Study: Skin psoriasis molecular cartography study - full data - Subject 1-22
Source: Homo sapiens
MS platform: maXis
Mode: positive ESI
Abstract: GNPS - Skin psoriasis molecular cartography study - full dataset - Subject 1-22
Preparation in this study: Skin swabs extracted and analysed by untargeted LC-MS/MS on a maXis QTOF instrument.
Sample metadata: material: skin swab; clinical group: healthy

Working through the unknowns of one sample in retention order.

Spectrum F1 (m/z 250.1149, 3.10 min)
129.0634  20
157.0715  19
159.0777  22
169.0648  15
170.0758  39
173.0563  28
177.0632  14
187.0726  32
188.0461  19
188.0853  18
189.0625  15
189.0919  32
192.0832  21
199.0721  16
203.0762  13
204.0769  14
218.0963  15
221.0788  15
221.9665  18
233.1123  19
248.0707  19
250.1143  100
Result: Tentative composition C14H17O4+. The selected precursor is its M+1 isotope peak.

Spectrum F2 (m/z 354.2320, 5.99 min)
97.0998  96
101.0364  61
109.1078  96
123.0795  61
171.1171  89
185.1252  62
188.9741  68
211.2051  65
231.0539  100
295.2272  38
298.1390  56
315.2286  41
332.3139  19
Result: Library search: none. No formula scored well. By mass alone: 97.0998 C7H13+.

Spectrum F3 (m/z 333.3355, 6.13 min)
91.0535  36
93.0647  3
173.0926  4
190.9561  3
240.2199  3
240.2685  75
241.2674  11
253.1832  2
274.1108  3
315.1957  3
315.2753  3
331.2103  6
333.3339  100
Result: [M]+ of C23H42N; probably Benzyl-dimethyl-tetradecylammonium, CCCCCCCCCCCCCC[N+](C)(C)Cc1ccccc1 or a near isomer. Likely class: Benzene and substituted derivatives. The selected precursor is its M+1 isotope peak.

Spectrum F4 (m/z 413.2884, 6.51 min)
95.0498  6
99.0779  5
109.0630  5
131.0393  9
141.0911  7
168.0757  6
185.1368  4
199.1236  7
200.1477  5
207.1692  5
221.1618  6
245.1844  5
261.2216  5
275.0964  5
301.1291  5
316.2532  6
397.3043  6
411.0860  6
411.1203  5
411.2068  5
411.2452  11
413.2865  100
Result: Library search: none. No formula scored well. By mass alone: 95.0498 C6H7O+.

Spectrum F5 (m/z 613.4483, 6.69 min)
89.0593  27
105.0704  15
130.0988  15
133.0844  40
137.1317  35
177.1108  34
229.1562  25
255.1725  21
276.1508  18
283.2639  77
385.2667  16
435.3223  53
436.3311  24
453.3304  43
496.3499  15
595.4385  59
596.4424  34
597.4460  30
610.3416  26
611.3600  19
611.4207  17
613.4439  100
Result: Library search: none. No formula scored well. Losses from the precursor: H2O to 595.4385. By mass alone: 105.0704 C8H9+, 89.0593 C4H9O2+. Commonly read as 89.0593 (polyethylene glycol unit), though other structures fit.

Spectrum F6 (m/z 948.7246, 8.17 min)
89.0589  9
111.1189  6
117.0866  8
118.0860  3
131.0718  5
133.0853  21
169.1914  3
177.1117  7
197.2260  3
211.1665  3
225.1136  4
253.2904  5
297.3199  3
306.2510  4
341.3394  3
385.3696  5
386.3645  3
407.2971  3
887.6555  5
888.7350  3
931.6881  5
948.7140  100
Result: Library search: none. No formula scored well. By mass alone: 118.0860 C5H12NO2+, 89.0589 C4H9O2+. Commonly read as 89.0589 (polyethylene glycol unit), though other structures fit.
